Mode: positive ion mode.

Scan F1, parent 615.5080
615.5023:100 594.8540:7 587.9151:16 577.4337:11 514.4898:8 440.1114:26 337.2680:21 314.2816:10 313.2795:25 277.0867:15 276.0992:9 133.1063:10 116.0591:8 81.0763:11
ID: No confident formula. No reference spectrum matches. Observed at 940 s.

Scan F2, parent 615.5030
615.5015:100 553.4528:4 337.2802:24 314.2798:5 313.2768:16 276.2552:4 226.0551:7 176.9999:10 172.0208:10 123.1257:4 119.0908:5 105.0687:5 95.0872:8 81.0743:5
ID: Ion formula probably C39H67O5+. This scan alone may not settle the call. Observed at 942 s.

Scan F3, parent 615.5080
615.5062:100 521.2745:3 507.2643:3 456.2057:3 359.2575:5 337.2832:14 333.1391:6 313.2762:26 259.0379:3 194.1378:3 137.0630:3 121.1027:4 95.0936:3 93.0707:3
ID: By mass alone: 121.1027 C9H13+, 93.0707 C7H9+. No confident formula. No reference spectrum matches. Observed at 944 s.

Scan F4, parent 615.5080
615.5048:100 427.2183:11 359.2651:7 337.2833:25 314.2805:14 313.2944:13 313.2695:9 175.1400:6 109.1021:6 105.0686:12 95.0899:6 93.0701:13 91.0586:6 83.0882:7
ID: By mass alone: 109.1021 C8H13+, 93.0701 C7H9+. No confident formula. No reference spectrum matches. Observed at 945 s.

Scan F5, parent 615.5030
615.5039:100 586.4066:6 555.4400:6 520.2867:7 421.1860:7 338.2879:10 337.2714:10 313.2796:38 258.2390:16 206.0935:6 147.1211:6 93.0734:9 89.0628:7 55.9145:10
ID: Ion formula probably C39H67O5+. This scan alone may not settle the call. Observed at 947 s.

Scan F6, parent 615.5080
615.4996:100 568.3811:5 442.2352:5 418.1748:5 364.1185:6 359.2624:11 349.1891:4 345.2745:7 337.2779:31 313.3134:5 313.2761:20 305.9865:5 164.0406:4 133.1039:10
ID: No confident formula. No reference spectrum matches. Observed at 948 s.

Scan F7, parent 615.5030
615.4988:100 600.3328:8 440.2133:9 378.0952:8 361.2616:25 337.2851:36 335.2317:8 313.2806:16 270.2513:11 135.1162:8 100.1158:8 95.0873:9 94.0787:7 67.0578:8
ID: No confident formula. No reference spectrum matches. Observed at 949 s.

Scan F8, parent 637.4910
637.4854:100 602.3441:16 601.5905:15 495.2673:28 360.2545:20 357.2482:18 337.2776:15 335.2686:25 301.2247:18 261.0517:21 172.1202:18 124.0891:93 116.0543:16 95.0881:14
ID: By mass alone: 172.1202 C6H14N5O+. No confident formula. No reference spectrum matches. Observed at 978 s.

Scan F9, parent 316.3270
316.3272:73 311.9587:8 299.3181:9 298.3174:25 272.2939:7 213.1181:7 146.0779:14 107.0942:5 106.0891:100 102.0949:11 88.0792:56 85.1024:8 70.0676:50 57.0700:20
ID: By mass alone: 85.1024 C6H13+, 57.0700 C4H9+. No confident formula. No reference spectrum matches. Observed at 988 s.

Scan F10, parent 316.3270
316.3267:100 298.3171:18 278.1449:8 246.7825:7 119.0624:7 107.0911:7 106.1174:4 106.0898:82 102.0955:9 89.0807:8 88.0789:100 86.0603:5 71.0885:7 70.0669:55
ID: Losses from the precursor: H2O to 298.3171. By mass alone: 86.0603 C4H8NO+. No confident formula. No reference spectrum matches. Observed at 994 s.

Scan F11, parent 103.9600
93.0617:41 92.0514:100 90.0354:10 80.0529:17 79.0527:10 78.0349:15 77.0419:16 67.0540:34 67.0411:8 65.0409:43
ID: No confident formula. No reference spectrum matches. Observed at 1004 s.

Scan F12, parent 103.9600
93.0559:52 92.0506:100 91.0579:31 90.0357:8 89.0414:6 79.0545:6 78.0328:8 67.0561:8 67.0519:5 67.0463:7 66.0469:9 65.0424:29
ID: No confident formula. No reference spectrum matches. Observed at 1005 s.

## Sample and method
Organism: Bacillus velezensis and Gaeumannomyces graminis
Instrument: Xevo G2 Q-Tof
Preparation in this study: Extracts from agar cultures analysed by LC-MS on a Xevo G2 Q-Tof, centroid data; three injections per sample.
Treatment: co-culture with G. graminis
Setting: co-culture zone, pathogen side
Dataset: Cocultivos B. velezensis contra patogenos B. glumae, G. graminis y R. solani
